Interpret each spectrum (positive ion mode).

Scan(title="S1", precursor_mz=292.1753, peakList={84.0775: 6, 88.0717: 5, 95.0854: (100, "C7H11+"), 96.0890: 13, 99.0427: 7, 109.0997: 8, 111.0442: (7, "C6H7O2+"), 113.0971: 7, 153.1290: 10, 155.1043: 27, 156.1045: 7, 171.1384: (7, "C10H19O2+"), 173.2210: 9, 178.0782: 9, 191.0443: 6, 204.0650: 10, 209.0517: 6, 213.1427: 12, 215.0939: 7, 215.1273: (98, "C11H19O4+ (C2H7NO2 lost)"), 215.1541: 12, 216.1373: 17, 228.0925: 6, 228.2313: 13, 243.1065: 6, 265.0661: 6, 290.2717: 20, 292.1710: 5})
Interpretation: Likely formula C13H22O6 ([M+NH4]+, ion C13H26NO6+). Likely class: Carboxylic acids and derivatives. A better scan would help confirm this. Estimated probability 0.92. Elutes at 256 s.
Candidates for C13H22O6 [M+NH4]+, with the chance of each: 5% 2,2-bis(acetyloxymethyl)pentyl acetate, CCCC(COC(C)=O)(COC(C)=O)COC(C)=O | 4% CCCCC(OC(C)=O)C(COC(C)=O)OC(C)=O (in silico) | 3% 4,7-diacetyloxyheptyl acetate, CC(=O)OCCCC(CCCOC(C)=O)OC(C)=O | 88% not listed

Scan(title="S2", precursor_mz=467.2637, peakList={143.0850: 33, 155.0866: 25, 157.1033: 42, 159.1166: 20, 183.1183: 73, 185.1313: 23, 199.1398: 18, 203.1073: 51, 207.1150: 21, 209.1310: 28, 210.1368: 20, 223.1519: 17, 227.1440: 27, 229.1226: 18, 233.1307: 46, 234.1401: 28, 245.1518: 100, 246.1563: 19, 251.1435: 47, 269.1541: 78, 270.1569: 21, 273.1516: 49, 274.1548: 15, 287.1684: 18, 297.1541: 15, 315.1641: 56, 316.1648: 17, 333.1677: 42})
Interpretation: Likely formula C25H38O8 ([M+H]+, ion C25H39O8+). Elutes at 257 s.

Scan(title="S3", precursor_mz=513.3276, peakList={89.0586: (12, "C4H9O2+"), 133.0881: 11, 143.1065: (100, "C8H15O2+"), 144.1112: 7, 243.1419: 4, 511.2026: 4})
Interpretation: Tentative composition C24H49O11+. Estimated probability 0.75. Elutes at 257 s.

Scan(title="S4", precursor_mz=574.3798, peakList={89.0593: (6, "C4H9O2+ (*CCOCCO)"), 133.0861: 7, 143.1072: (100, "C8H15O2+ (*CCOC(=O)CCCCC)"), 144.1090: 7, 177.1127: 6, 557.3511: (28, "C26H53O12+ (NH3 lost)"), 558.3615: 9, 574.3800: (71, "C26H56NO12+ (precursor)")})
Interpretation: Likely CCCCCC(=O)OCCOCCOCCOCCOCCOCCOCCOCCOCCOCCO (C26H52O12, [M+NH4]+). Likely class: Fatty Acyls. Estimated probability 0.71. Elutes at 258 s.
Candidates for C26H52O12 [M+NH4]+, with the chance of each: 71% CCCCCC(=O)OCCOCCOCCOCCOCCOCCOCCOCCOCCOCCO | 4% CCC(C)(C)C(=O)OCCOCCOCCOCCOCCOCCOCCOCCOCCOCCO | 25% not listed

Scan(title="S5", precursor_mz=557.3534, peakList={89.0611: 8, 133.0861: 25, 143.1068: (100, "C8H15O2+"), 144.1108: 13, 177.1112: 5, 555.1879: 5, 557.3581: (7, "C26H53O12+ (precursor)")})
Interpretation: The ion is C26H53O12+. A better scan would help confirm this. Estimated probability 0.95. Elutes at 258 s.

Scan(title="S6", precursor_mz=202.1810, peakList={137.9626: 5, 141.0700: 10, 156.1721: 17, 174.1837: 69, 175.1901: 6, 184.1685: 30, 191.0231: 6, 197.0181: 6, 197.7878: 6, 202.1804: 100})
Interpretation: The ion is C11H24NO2+. A better scan would help confirm this. Elutes at 259 s.

Scan(title="S7", precursor_mz=601.3784, peakList={87.0433: (4, "C4H7O2+"), 89.0601: (8, "C4H9O2+"), 124.0818: 6, 133.0840: 17, 143.1070: (100, "C8H15O2+"), 144.1115: 9, 166.0896: 5, 177.1143: 23, 265.1782: (7, "C16H25O3+"), 275.1835: (6, "C14H27O5+"), 335.1837: 5, 601.3751: (7, "C28H57O13+ (precursor)")})
Interpretation: Tentative composition C28H57O13+. A better scan would help confirm this. Estimated probability 0.82. Elutes at 260 s.

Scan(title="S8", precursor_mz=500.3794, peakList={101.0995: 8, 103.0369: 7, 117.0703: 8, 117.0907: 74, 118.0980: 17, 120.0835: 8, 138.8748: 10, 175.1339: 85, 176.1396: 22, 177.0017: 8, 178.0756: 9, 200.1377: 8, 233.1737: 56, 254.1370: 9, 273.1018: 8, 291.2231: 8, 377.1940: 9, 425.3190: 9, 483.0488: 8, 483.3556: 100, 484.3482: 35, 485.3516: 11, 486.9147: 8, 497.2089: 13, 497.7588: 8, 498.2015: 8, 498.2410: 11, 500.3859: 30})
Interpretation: Tentative composition C24H54NO9+. A better scan would help confirm this. Elutes at 262 s.

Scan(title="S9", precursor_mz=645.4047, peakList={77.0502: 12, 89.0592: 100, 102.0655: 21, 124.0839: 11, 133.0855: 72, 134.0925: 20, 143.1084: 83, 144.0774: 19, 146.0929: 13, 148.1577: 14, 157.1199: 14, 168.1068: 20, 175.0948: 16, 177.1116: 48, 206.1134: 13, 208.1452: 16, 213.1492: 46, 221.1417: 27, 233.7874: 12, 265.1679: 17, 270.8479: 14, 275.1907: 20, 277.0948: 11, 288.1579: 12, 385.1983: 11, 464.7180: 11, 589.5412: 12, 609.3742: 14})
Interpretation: Tentative composition C30H61O14+. Elutes at 263 s.

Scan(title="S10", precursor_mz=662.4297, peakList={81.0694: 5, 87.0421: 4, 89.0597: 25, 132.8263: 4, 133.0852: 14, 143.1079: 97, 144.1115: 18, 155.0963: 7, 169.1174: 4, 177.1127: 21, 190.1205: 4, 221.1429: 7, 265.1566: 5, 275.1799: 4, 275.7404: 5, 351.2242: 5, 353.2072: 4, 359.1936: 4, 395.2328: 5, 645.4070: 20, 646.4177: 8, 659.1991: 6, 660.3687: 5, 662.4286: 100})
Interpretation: The ion is C30H64NO14+. A better scan would help confirm this. Elutes at 264 s.

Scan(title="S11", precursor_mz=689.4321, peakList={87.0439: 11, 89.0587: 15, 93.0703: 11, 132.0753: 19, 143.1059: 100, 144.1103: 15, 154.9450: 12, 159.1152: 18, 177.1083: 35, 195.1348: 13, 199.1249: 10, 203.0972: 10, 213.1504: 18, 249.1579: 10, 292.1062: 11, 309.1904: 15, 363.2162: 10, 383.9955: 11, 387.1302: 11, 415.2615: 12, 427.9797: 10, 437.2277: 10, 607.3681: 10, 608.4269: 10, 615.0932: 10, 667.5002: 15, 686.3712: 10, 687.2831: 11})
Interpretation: Tentative composition C32H65O15+. This ion alone may not settle the call. Elutes at 264 s.

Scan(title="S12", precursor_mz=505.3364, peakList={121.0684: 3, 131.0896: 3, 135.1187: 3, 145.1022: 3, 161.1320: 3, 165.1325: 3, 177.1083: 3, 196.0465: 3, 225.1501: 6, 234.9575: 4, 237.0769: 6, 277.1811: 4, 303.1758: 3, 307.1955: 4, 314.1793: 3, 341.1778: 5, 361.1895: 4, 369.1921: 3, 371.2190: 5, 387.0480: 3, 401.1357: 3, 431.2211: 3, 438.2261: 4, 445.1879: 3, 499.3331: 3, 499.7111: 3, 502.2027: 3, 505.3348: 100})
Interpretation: Tentative composition C24H50NaO9+. This ion alone may not settle the call. Elutes at 264 s.

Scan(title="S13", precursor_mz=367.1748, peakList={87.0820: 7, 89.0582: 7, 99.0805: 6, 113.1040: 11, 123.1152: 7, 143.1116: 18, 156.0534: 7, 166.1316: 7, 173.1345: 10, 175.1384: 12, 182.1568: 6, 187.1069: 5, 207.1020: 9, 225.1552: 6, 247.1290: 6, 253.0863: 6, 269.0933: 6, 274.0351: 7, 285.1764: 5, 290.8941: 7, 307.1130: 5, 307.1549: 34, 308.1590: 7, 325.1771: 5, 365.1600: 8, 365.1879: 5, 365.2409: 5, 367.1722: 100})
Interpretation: Tentative composition C17H28NaO7+. A better scan would help confirm this. Elutes at 265 s.

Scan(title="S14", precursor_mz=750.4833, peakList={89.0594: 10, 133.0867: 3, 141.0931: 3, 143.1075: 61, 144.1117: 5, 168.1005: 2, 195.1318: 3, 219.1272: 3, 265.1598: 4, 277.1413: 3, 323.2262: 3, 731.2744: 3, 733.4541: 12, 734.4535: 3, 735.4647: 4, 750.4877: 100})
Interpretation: Tentative composition C34H72NO16+. A better scan would help confirm this. Elutes at 265 s.

Scan(title="S15", precursor_mz=706.4576, peakList={80.0551: 6, 87.0436: (7, "C4H7O2+"), 89.0598: (19, "C4H9O2+"), 103.0372: 9, 133.0935: 10, 143.1074: (91, "C8H15O2+"), 144.1106: 9, 153.0762: (6, "C5H13O5+"), 164.0376: 6, 164.1071: (8, "C10H14NO+"), 177.1132: 18, 213.1548: 5, 218.0985: 5, 219.1209: 7, 221.1459: 9, 251.0815: 5, 275.1870: 6, 287.1725: 6, 306.1529: (7, "C13H24NO7+"), 309.1890: (8, "C14H29O7+"), 329.1478: 9, 344.2340: 6, 446.0974: 8, 505.2850: (6, "C21H45O13+"), 521.0826: 6, 659.1750: 6, 689.4214: 12, 706.4599: (100, "C32H68NO15+ (precursor)")})
Interpretation: Tentative composition C32H68NO15+. A better scan would help confirm this. Estimated probability 0.81. Elutes at 265 s.

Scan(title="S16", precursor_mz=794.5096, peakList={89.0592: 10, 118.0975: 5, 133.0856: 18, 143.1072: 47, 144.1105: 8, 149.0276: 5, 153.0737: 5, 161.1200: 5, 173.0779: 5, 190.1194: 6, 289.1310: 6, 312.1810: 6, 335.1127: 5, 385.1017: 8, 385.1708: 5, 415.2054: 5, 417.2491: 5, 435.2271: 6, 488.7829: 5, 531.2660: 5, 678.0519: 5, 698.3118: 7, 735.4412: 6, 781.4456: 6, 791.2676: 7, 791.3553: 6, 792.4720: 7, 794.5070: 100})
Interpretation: Fragments with one fitting formula: 143.1072 C8H15O2+, 118.0975 C4H12N3O+, 89.0592 C4H9O2+. Possible markers: 89.0592 (polyethylene glycol unit). Formula: undetermined. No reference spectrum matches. Elutes at 266 s.

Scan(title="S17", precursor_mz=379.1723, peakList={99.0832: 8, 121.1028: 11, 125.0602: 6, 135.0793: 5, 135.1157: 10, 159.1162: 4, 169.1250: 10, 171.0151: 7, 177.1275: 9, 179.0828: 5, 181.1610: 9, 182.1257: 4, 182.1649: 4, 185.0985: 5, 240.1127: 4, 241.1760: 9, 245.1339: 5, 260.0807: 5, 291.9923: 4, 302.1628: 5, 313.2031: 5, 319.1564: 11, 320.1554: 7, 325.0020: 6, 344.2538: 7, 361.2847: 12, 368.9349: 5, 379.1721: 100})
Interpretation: Tentative composition C18H28NaO7+. A better scan would help confirm this. Elutes at 269 s.

Scan(title="S18", precursor_mz=904.4117, peakList={86.0987: 9, 111.0826: 14, 133.0878: 24, 134.0944: (9, "C7H13NNa+"), 143.0707: (10, "C7H11O3+"), 211.1523: (10, "C8H20N4NaO+"), 237.0839: 24, 247.2041: 13, 341.0617: 10, 359.0758: 20, 385.0923: 67, 395.1913: 9, 429.1177: 36, 469.7956: 10, 472.1406: 9, 473.1486: 48, 474.1227: 10, 517.1703: 10, 564.1740: 12, 580.1011: 10, 640.2371: 11, 777.8998: 10, 827.1001: 10, 871.1671: 11, 900.5340: 20, 900.9635: 13, 901.4161: 10, 904.4153: (100, "C49H55N9NaO7+ (precursor)")})
Interpretation: [M+Na]+ of C49H55N9O7; a weak lead is Elbasvir, COC(=O)NC(C(=O)N1CCCC1c1nc(-c2ccc3c(c2)OC(c2ccccc2)n2c-3cc3cc(-c4c[nH]c(C5CCCN5C(=O)C(NC(=O)OC)C(C)C)n4)ccc32)c[nH]1)C(C)C or something close to it. Estimated probability 0.52. Elutes at 269 s.
Candidates for C49H55N9O7 [M+Na]+, with the chance of each: 32% Elbasvir, COC(=O)NC(C(=O)N1CCCC1c1nc(-c2ccc3c(c2)OC(c2ccccc2)n2c-3cc3cc(-c4c[nH]c(C5CCCN5C(=O)C(NC(=O)OC)C(C)C)n4)ccc32)c[nH]1)C(C)C | 68% not listed

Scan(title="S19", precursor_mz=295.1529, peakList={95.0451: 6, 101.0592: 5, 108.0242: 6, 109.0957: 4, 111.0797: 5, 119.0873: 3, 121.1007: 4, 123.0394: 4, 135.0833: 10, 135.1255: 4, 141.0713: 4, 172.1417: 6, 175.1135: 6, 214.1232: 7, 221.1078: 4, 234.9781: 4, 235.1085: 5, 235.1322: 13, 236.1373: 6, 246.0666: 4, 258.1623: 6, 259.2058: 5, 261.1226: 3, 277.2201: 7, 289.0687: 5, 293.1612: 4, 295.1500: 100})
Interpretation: Tentative composition C14H24NaO5+. A better scan would help confirm this. Elutes at 270 s.

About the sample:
Organism: Homo sapiens
Mass spectrometer: maXis impact HD
Study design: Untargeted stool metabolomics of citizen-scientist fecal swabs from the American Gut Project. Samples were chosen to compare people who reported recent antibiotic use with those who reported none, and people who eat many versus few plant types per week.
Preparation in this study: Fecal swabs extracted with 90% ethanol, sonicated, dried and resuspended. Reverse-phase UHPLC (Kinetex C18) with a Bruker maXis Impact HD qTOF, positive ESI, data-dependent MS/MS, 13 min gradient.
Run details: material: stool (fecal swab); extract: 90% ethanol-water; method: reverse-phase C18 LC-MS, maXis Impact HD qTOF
Study: American Gut Phase 1 - Metabolomics
Tags: human, stool, fecal, metabolome
MassIVE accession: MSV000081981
